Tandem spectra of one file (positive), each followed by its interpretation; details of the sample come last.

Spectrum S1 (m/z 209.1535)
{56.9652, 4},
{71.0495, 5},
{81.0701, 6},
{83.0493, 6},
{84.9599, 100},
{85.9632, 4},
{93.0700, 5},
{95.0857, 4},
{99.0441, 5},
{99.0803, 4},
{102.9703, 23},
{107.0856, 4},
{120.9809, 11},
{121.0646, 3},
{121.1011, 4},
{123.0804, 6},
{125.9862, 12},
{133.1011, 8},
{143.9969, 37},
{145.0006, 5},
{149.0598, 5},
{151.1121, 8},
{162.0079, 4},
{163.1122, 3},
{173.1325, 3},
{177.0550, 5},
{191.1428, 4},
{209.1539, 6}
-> Composition C13H21O2+; not identified further. This scan alone may not settle the call. Much of the strong signal is not assigned to this ion. Eluted at 4.3 min.

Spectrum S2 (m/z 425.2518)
{67.0547, 6} (C5H7+),
{71.0496, 6} (C4H7O+),
{79.0545, 6} (C6H7+),
{81.0701, 13} (C6H9+),
{83.0494, 7} (C5H7O+),
{83.0857, 7} (C6H11+),
{93.0700, 9} (C7H9+),
{95.0493, 8} (C6H7O+),
{95.0856, 15} (C7H11+),
{97.1017, 11} (C7H13+),
{99.0442, 9} (C5H7O2+),
{107.0856, 19} (C8H11+),
{109.0649, 8} (C7H9O+),
{109.1012, 10} (C8H13+),
{119.0858, 8} (C9H11+),
{121.1012, 6},
{123.0804, 7} (C8H11O+),
{125.0966, 13} (C8H13O+),
{133.1016, 7},
{135.0807, 7} (C9H11O+),
{135.1168, 13} (C10H15+),
{145.1013, 8} (C11H13+),
{153.0914, 6} (C9H13O2+),
{163.1118, 19} (C11H15O+),
{209.1152, 29} (C10H18NaO3+),
{227.1280, 21} (C12H19O4+ (C9H19NaO3 lost)),
{265.1421, 7} (C13H22NaO4+ (C8H16O3 lost)),
{425.2527, 100} (C21H38NaO7+ (precursor))
-> C21H38NaO7+; most likely C21H38O7 as [M+Na]+. No structure assigned. Eluted at 4.2 min.

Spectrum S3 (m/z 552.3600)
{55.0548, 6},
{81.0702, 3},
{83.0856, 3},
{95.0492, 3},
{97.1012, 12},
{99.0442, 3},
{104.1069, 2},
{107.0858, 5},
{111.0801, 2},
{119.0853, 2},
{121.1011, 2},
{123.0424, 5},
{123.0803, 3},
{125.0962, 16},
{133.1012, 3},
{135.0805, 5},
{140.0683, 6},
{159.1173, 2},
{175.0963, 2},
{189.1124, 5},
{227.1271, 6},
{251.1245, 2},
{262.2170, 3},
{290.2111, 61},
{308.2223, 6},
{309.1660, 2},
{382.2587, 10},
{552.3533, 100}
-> Small ions: 107.0858 C8H11+, 97.1012 C7H13+, 83.0856 C6H11+, 81.0702 C6H9+, 55.0548 C4H7+. No confident formula. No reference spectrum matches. Eluted at 4.2 min.

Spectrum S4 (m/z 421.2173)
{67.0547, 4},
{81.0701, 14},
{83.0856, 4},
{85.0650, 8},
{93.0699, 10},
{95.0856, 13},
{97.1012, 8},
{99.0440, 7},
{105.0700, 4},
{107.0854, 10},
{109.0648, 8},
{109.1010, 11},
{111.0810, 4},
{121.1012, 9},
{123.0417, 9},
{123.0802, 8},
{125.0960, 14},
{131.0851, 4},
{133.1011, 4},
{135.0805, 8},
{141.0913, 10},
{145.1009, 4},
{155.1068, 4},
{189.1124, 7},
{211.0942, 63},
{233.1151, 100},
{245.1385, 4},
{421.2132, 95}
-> Small ions: 141.0913 C8H13O2+, 109.1010 C8H13+, 107.0854 C8H11+, 97.1012 C7H13+, 95.0856 C7H11+, 93.0699 C7H9+, 85.0650 C5H9O+, 81.0701 C6H9+. Ranked ion formulas (unconfirmed): C21H34NaO7+, score 0.08. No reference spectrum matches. Eluted at 4.3 min.

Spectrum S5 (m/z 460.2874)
{55.0549, 15} (C4H7+),
{71.0495, 19} (C4H7O+),
{81.0702, 23} (C6H9+),
{83.0493, 16} (C5H7O+),
{83.0858, 15} (C6H11+),
{93.0701, 16} (C7H9+),
{95.0492, 11} (C6H7O+),
{95.0855, 20} (C7H11+),
{97.1013, 15} (C7H13+),
{99.0442, 21} (C5H7O2+),
{107.0855, 27} (C8H11+),
{109.0651, 16} (C7H9O+),
{109.1013, 15} (C8H13+),
{119.0858, 17} (C9H11+),
{121.1015, 23},
{123.0807, 12} (C8H11O+),
{125.0961, 34} (C8H13O+),
{133.1010, 12},
{135.0808, 12} (C9H11O+),
{135.1173, 25} (C10H15+),
{143.1068, 11} (C8H15O2+),
{145.1012, 15} (C11H13+),
{163.1117, 32} (C11H15O+),
{217.1438, 100} (C11H21O4+),
{227.1277, 52} (C12H19O4+),
{283.1542, 35} (C15H23O5+ (C8H19NO3 lost)),
{415.1458, 17},
{425.2563, 31} (C23H37O7+ (H2O + NH3 lost))
-> Ion formula probably C23H42NO8+. This scan alone may not settle the call. Eluted at 4.2 min.

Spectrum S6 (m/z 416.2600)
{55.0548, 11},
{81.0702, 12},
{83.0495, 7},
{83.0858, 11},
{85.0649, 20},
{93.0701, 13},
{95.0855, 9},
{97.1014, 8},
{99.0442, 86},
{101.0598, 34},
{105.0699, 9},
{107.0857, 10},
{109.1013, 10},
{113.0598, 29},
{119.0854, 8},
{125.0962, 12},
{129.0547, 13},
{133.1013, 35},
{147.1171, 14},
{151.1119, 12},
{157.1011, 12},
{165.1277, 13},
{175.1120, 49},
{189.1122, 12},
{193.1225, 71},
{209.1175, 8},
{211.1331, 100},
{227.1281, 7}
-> Small ions: 157.1011 C12H13+, 147.1171 C11H15+, 119.0854 C9H11+, 109.1013 C8H13+, 107.0857 C8H11+, 105.0699 C8H9+, 97.1014 C7H13+, 95.0855 C7H11+, 93.0701 C7H9+, 83.0858 C6H11+, 83.0495 C5H7O+, 81.0702 C6H9+, 55.0548 C4H7+. No confident formula. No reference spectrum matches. Eluted at 4.3 min.

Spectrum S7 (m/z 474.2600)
{81.0701, 12} (C6H9+),
{83.0859, 25} (C6H11+),
{93.0701, 22} (C7H9+),
{95.0856, 17} (C7H11+),
{99.0442, 20} (C5H7O2+),
{107.0856, 19} (C8H11+),
{109.0648, 11} (C7H9O+),
{109.1012, 15} (C8H13+),
{111.0806, 29} (C7H11O+),
{121.1015, 12},
{123.0804, 14} (C8H11O+),
{125.0963, 20} (C8H13O+),
{133.1011, 18},
{135.1166, 19} (C10H15+),
{145.1011, 12} (C11H13+),
{149.0963, 12} (C10H13O+),
{151.1121, 15} (C10H15O+),
{163.1120, 34} (C11H15O+),
{175.0965, 26} (C8H15O4+),
{181.1223, 10} (C11H17O2+),
{213.1124, 100} (C11H17O4+),
{227.1282, 96} (C12H19O4+),
{231.1225, 44},
{245.1389, 10},
{253.1428, 17},
{283.1538, 16},
{439.2325, 58},
{474.2545, 14} (C21H42NNaO7P+ (precursor))
-> Ion formula probably C21H42NNaO7P+. The call may need more than this one scan. Eluted at 4.2 min.

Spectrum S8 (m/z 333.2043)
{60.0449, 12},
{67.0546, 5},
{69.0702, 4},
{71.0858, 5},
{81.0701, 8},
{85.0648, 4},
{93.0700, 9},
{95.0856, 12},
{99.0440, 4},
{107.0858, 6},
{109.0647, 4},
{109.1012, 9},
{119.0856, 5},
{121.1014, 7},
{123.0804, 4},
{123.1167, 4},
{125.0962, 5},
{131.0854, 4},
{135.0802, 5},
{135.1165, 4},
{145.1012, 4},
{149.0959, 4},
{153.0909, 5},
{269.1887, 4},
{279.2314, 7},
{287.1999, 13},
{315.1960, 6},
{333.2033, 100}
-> Mass differences fit CH2O2 to 287.1999, CH2O2 + H2O to 269.1887. Small ions: 145.1012 C11H13+, 135.1165 C10H15+, 131.0854 C10H11+, 123.1167 C9H15+, 119.0856 C9H11+, 109.1012 C8H13+, 107.0858 C8H11+, 95.0856 C7H11+, 93.0700 C7H9+, 81.0701 C6H9+, 71.0858 C5H11+, 69.0702 C5H9+, 67.0546 C5H7+, 60.0449 C2H6NO+. No confident formula. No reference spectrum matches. Eluted at 4.2 min.

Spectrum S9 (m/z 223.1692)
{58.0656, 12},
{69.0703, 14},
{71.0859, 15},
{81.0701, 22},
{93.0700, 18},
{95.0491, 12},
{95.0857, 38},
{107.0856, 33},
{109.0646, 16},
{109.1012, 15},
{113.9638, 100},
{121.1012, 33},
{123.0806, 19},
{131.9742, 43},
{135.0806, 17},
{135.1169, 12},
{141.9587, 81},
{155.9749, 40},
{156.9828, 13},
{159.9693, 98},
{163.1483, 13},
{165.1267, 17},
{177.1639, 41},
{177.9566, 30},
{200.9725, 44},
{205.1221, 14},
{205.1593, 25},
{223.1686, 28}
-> Ion formula probably C14H23O2+. Eluted at 4.3 min.

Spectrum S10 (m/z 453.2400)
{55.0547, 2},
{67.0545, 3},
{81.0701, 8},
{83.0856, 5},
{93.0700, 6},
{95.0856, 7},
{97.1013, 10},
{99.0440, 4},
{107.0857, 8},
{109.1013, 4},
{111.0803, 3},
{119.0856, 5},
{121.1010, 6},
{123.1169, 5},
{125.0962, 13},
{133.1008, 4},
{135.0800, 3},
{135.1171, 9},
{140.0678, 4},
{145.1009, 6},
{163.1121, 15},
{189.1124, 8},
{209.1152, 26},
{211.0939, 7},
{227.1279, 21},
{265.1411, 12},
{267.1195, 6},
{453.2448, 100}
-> Small ions: 163.1121 C11H15O+, 145.1009 C11H13+, 135.1171 C10H15+, 123.1169 C9H15+, 119.0856 C9H11+, 109.1013 C8H13+, 107.0857 C8H11+, 97.1013 C7H13+, 95.0856 C7H11+, 93.0700 C7H9+, 83.0856 C6H11+, 81.0701 C6H9+, 67.0545 C5H7+, 55.0547 C4H7+. No confident formula. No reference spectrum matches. Eluted at 4.3 min.

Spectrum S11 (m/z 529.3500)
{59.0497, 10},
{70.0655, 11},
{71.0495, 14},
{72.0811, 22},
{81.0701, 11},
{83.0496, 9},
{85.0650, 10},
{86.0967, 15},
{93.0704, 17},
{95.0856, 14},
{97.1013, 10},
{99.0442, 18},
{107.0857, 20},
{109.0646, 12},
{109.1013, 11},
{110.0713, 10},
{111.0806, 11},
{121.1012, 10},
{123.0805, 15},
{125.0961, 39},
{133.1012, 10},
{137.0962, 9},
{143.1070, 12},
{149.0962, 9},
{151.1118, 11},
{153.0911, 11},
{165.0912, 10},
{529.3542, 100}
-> Small ions: 143.1070 C8H15O2+, 109.1013 C8H13+, 107.0857 C8H11+, 97.1013 C7H13+, 95.0856 C7H11+, 93.0704 C7H9+, 86.0967 C5H12N+, 85.0650 C5H9O+, 83.0496 C5H7O+, 81.0701 C6H9+, 72.0811 C4H10N+, 71.0495 C4H7O+, 70.0655 C4H8N+, 59.0497 C3H7O+. Often a marker: 86.0967 (leucine or isoleucine immonium), 70.0655 (proline immonium); isomers are possible. Ranked ion formulas (unconfirmed): C27H49N2O8+, score 0.11. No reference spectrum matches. Eluted at 4.3 min.

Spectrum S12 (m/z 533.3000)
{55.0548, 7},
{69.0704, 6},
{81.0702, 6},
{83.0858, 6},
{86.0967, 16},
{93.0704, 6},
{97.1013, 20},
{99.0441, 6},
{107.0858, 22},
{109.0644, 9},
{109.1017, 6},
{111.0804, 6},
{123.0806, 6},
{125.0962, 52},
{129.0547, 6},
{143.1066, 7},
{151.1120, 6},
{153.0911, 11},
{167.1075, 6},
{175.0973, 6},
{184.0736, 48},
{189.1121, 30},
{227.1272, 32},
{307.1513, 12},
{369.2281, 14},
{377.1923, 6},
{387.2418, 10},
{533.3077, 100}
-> Mass differences fit C6H10O4 to 387.2418. Small ions: 109.1017 C8H13+, 107.0858 C8H11+, 97.1013 C7H13+, 93.0704 C7H9+, 86.0967 C5H12N+, 83.0858 C6H11+, 81.0702 C6H9+, 69.0704 C5H9+, 55.0548 C4H7+. No confident formula. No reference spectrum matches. Eluted at 4.3 min.

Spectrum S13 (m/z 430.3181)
{71.0495, 22} (C4H7O+),
{81.0701, 30} (C6H9+),
{85.0650, 23} (C5H9O+),
{93.0700, 23} (C7H9+),
{95.0856, 21} (C7H11+),
{97.1013, 33} (C7H13+),
{99.0442, 23} (C5H7O2+),
{107.0856, 36} (C8H11+),
{109.1013, 22} (C8H13+),
{121.1011, 35},
{123.0804, 18} (C8H11O+),
{125.0962, 100} (C8H13O+),
{127.1118, 40} (C8H15O+),
{133.0650, 50} (C9H9O+),
{133.1014, 22},
{139.1118, 27} (C9H15O+),
{149.0964, 22} (C10H13O+),
{155.1069, 39} (C9H15O2+),
{165.1280, 25} (C11H17O+),
{189.1265, 18} (C13H17O+),
{207.1384, 18} (C13H19O2+),
{209.1537, 32} (C13H21O2+),
{221.1536, 19} (C14H21O2+),
{277.2159, 27},
{295.2263, 67} (C18H31O3+ (C5H13NO3 lost)),
{359.2593, 27} (C23H35O3+ (H9NO3 lost)),
{377.2700, 81} (C23H37O4+ (2 H2O + NH3 lost)),
{395.2819, 47} (C23H39O5+ (H2O + NH3 lost))
-> C23H44NO6+; most likely C23H40O6 as [M+NH4]+. No structure assigned. This scan alone may not settle the call. Eluted at 4.2 min.

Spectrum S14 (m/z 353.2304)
{81.0700, 10} (C6H9+),
{91.0543, 5} (C7H7+),
{93.0701, 29} (C7H9+),
{95.0489, 7} (C6H7O+),
{95.0857, 14} (C7H11+),
{99.0441, 6} (C5H7O2+),
{99.0803, 6} (C6H11O+),
{107.0856, 12} (C8H11+),
{109.0650, 5} (C7H9O+),
{109.1014, 7} (C8H13+),
{111.0808, 7} (C7H11O+),
{119.0856, 6} (C9H11+),
{121.1015, 9},
{123.0806, 7} (C8H11O+),
{123.1169, 5} (C9H15+),
{125.0961, 7} (C8H13O+),
{135.0805, 5} (C9H11O+),
{139.0757, 5} (C8H11O2+),
{145.1013, 5} (C11H13+),
{149.0957, 8} (C10H13O+),
{159.1173, 5} (C12H15+ (C8H18O5 lost)),
{167.1068, 6} (C10H15O2+ (C10H18O3 lost)),
{173.1323, 7} (C13H17+ (C7H16O5 lost)),
{195.1011, 5} (C11H15O3+ (C9H18O2 lost)),
{317.2114, 5} (C20H29O3+ (2 H2O lost)),
{335.1840, 5},
{335.2214, 5} (C20H31O4+ (H2O lost)),
{353.2302, 100} (C20H33O5+ (precursor))
-> C20H33O5+; most likely C20H32O5 as [M+H]+. No structure assigned. This scan alone may not settle the call. Eluted at 4.2 min.

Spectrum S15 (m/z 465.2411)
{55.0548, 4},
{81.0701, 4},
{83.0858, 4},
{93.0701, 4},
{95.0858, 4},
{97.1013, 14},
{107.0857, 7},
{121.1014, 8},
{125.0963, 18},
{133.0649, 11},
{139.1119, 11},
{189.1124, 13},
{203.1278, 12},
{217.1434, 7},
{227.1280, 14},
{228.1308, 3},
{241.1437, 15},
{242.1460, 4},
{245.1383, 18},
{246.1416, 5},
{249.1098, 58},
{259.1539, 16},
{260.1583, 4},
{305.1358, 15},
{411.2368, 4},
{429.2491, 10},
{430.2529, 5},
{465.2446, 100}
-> Small ions: 107.0857 C8H11+, 97.1013 C7H13+, 95.0858 C7H11+, 93.0701 C7H9+, 83.0858 C6H11+, 81.0701 C6H9+, 55.0548 C4H7+. No confident formula. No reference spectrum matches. Eluted at 4.2 min.

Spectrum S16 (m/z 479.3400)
{60.0448, 62},
{71.0495, 29} (C4H7O+),
{81.0701, 31} (C6H9+),
{85.0650, 25} (C5H9O+),
{93.0701, 45} (C7H9+),
{95.0856, 51} (C7H11+),
{99.0442, 41} (C5H7O2+),
{107.0856, 60} (C8H11+),
{109.0649, 39} (C7H9O+),
{109.1013, 42} (C8H13+),
{119.0857, 27} (C9H11+),
{121.1015, 33},
{123.0551, 47},
{123.0804, 30} (C8H11O+),
{125.0961, 100} (C8H13O+),
{127.0754, 24} (C7H11O2+),
{127.1117, 45} (C8H15O+),
{133.1013, 34},
{135.0804, 24} (C9H11O+),
{147.1165, 30} (C11H15+),
{149.0964, 26} (C10H13O+),
{151.1120, 26} (C10H15O+),
{153.0915, 48} (C9H13O2+),
{155.1064, 34} (C9H15O2+),
{165.1275, 24} (C11H17O+),
{193.1220, 24} (C12H17O2+),
{211.1331, 45} (C12H19O3+),
{339.2899, 78} (C21H39O3+ (C7H8O3 lost))
-> Ion formula probably C28H47O6+. This scan alone may not settle the call. Eluted at 4.3 min.

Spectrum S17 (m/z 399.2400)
{55.0548, 18} (C4H7+),
{67.0547, 59} (C5H7+),
{71.0495, 9} (C4H7O+),
{81.0701, 27} (C6H9+),
{83.0858, 26} (C6H11+),
{93.0700, 16} (C7H9+),
{95.0856, 22} (C7H11+),
{97.1013, 61} (C7H13+),
{99.0441, 16} (C5H7O2+),
{101.0598, 9} (C5H9O2+),
{107.0856, 29} (C8H11+),
{109.0649, 9} (C7H9O+),
{109.1013, 100} (C8H13+),
{111.0807, 13} (C7H11O+),
{119.0855, 16} (C9H11+),
{121.1013, 10},
{123.0805, 10} (C8H11O+),
{125.0962, 81} (C8H13O+),
{133.1015, 9},
{135.0804, 13} (C9H11O+),
{137.0963, 9} (C9H13O+),
{155.1070, 10} (C9H15O2+),
{171.1019, 10} (C9H15O3+),
{173.1174, 23} (C9H17O3+),
{189.1121, 52} (C9H17O4+),
{209.1163, 11} (C12H17O3+ (C9H18O4 lost)),
{227.1280, 38} (C12H19O4+ (C9H16O3 lost)),
{399.2403, 67} (C21H35O7+ (precursor))
-> C21H35O7+; most likely C21H34O7 as [M+H]+. No structure assigned. Eluted at 4.2 min.

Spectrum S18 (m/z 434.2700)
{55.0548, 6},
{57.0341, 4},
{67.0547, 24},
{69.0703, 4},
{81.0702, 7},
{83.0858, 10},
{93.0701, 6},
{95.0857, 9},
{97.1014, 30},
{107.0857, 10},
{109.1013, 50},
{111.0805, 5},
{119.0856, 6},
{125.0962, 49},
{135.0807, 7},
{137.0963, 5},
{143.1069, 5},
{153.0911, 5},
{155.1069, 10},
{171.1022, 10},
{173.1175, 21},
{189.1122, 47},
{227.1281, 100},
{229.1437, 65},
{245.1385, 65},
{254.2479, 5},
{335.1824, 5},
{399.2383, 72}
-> Small ions: 171.1022 C9H15O3+, 135.0807 C9H11O+, 119.0856 C9H11+, 109.1013 C8H13+, 107.0857 C8H11+, 97.1014 C7H13+, 95.0857 C7H11+, 93.0701 C7H9+, 83.0858 C6H11+, 81.0702 C6H9+, 67.0547 C5H7+, 55.0548 C4H7+. No confident formula. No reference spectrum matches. Eluted at 4.3 min.

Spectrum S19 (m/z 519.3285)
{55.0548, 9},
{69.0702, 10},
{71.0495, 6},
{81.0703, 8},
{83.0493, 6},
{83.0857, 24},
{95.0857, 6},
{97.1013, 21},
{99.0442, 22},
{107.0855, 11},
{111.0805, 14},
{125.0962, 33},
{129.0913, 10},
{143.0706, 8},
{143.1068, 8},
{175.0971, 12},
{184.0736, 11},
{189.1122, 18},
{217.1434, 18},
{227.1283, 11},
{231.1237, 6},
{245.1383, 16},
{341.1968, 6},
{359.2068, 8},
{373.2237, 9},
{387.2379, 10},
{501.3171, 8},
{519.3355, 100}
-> Mass differences fit H2O to 501.3171. Small ions: 143.0706 C7H11O3+, 129.0913 C7H13O2+, 107.0855 C8H11+, 97.1013 C7H13+, 95.0857 C7H11+, 83.0857 C6H11+, 81.0703 C6H9+, 71.0495 C4H7O+, 69.0702 C5H9+, 55.0548 C4H7+. Ranked ion formulas (unconfirmed): C25H47N2O9+, score 0.46; C30H47O7+, score 0.45. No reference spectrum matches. Eluted at 4.3 min.

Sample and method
Source: Homo sapiens
Instrument: Q Exactive
This injection: material: vagina; extract: ethanol-water (9:1); method: C18 positive ESI, Q Exactive; clinical group: healthy
Study: Amerindians UrbanizationGradient
